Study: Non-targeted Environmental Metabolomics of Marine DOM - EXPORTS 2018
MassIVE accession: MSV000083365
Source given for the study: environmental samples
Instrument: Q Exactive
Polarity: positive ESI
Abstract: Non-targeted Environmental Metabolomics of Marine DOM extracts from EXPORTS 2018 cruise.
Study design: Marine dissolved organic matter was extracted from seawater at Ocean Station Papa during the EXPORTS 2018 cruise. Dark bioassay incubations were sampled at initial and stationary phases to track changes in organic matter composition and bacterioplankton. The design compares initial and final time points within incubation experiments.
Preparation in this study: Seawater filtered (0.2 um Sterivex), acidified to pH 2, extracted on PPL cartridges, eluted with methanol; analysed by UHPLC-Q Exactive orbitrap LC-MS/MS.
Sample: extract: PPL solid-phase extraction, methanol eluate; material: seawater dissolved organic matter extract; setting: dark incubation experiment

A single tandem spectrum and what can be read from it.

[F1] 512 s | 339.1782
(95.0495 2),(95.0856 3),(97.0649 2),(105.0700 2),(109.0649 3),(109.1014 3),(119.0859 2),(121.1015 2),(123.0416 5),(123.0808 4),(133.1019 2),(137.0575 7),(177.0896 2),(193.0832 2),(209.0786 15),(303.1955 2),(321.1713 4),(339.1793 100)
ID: Likely formula C16H28O6 ([M+Na]+, ion C16H28NaO6+). A better scan would help confirm this.
Peaks: 339.1793 = C16H28NaO6+ precursor; 209.0786 = C9H14NaO4+; 193.0832 = C9H14NaO3+; 177.0896 = C9H14NaO2+; 137.0575 = C6H10NaO2+; 133.1019 = C10H13+; 123.0416 = C5H8NaO2+; 121.1015 = C9H13+; 119.0859 = C9H11+; 109.1014 = C8H13+; 109.0649 = C7H9O+; 105.0700 = C8H9+; 97.0649 = C6H9O+; 95.0856 = C7H11+; 95.0495 = C6H7O+
